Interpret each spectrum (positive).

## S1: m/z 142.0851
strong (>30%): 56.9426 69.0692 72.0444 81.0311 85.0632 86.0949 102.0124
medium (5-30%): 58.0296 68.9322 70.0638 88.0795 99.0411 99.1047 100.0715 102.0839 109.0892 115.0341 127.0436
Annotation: Tentative composition C7H12NO2+.

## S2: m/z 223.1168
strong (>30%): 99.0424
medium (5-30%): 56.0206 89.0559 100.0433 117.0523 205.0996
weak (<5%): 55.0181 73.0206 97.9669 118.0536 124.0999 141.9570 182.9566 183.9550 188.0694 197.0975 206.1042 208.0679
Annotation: Tentative composition C9H19O6+.
Assigned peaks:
  99.0424 C5H7O2+ (C4H12O4 lost)

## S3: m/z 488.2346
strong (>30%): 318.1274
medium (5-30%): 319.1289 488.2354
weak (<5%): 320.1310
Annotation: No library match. Ranked ion formulas (unconfirmed): C29H34N3O2S+ 0.11.

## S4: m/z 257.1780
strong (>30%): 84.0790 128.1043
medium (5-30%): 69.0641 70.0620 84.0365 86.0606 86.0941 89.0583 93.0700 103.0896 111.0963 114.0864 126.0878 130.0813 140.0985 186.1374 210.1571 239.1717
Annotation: The ion is C10H26NO6+. What was isolated is the M+1 isotope of that ion.

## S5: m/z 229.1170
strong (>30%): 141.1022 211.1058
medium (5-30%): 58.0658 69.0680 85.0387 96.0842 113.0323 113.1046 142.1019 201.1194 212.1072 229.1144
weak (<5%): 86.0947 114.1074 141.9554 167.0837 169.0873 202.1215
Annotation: Tentative composition C10H17N2O4+. The call may need more than this one scan.
Chance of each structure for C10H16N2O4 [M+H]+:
  CC(C)CC1NC(=O)C(CC(=O)O)NC1=O (15%)
  2-(5-butan-2-yl-3,6-dioxopiperazin-2-yl)acetic acid, CCC(C)C1NC(=O)C(CC(=O)O)NC1=O (in silico) (3%)
  something else (82%)
Assigned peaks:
  85.0387 C3H5N2O+ (C7H12O3 lost)
  113.0323 C4H5N2O2+ (C6H12O2 lost)
  211.1058 C10H15N2O3+ (H2O lost)
  229.1144 C10H17N2O4+ precursor

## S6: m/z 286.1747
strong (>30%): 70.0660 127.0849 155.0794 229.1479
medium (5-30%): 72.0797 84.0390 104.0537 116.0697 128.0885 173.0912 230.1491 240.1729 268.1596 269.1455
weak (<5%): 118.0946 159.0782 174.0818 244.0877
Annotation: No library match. No confident formula. Neutral losses: NH3 to 269.1455. Fragments with one fitting formula: 116.0697 C5H10NO2+, 72.0797 C4H10N+.

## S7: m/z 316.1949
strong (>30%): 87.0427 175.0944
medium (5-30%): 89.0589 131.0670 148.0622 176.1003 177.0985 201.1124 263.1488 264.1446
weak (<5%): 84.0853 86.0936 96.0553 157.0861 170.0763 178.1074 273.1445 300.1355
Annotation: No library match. No confident formula. Fragments with one fitting formula: 89.0589 C4H9O2+, 87.0427 C4H7O2+.

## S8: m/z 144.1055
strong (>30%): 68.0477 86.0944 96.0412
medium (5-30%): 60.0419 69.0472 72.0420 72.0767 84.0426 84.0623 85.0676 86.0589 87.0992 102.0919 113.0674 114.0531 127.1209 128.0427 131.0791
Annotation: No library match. No confident formula.
